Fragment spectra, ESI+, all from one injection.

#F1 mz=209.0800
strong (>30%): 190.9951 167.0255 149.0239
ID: Tentative composition C11H13O4+. A better scan would help confirm this. Some main peaks are unassigned, so the spectrum may be mixed. Eluted at 25.0 min.

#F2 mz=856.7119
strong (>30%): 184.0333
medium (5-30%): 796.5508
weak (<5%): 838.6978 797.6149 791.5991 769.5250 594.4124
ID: Tentative composition C50H99NO7P+. A better scan would help confirm this. Some main peaks are unassigned, so the spectrum may be mixed. Eluted at 24.9 min.

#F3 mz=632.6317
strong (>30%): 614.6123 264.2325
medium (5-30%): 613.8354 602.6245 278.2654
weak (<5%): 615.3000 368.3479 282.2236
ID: Ion formula C42H82NO2+; adduct and structure open. A better scan would help confirm this. Eluted at 25.2 min.

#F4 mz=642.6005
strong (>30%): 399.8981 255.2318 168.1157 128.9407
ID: Ion C39H80NO5+, likely [M+NH4]+ of C39H76O5; structure open. Eluted at 25.0 min.

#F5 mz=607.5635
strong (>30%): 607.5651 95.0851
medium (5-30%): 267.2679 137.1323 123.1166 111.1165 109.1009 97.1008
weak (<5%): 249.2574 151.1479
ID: Ion formula C39H75O4+; adduct and structure open. Likely class: Glycerolipids. Confidence 1.00. Eluted at 24.9 min.
Assigned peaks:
  607.5651 C39H75O4+ (precursor)
  267.2679 C18H35O+
  249.2574 C18H33+
  151.1479 C11H19+
  137.1323 C10H17+
  123.1166 C9H15+
  111.1165 C8H15+
  109.1009 C8H13+
  97.1008 C7H13+
  95.0851 C7H11+

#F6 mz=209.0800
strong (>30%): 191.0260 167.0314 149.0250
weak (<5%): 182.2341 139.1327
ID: Ion formula C11H13O4+; adduct and structure open. A better scan would help confirm this. Some main peaks are unassigned, so the spectrum may be mixed. Eluted at 25.1 min.

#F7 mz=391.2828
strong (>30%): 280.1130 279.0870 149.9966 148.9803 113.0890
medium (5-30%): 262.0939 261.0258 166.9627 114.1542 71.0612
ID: Tentative composition C24H39O4+. A better scan would help confirm this. Some main peaks are unassigned, so the spectrum may be mixed. Eluted at 25.1 min.

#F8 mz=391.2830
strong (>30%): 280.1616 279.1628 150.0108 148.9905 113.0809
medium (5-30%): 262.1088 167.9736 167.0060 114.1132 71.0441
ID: Tentative composition C24H39O4+. Some main peaks are unassigned, so the spectrum may be mixed. Eluted at 24.8 min.

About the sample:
Organism or sample type: Homo sapiens
MS platform: LTQ Velos ETD
This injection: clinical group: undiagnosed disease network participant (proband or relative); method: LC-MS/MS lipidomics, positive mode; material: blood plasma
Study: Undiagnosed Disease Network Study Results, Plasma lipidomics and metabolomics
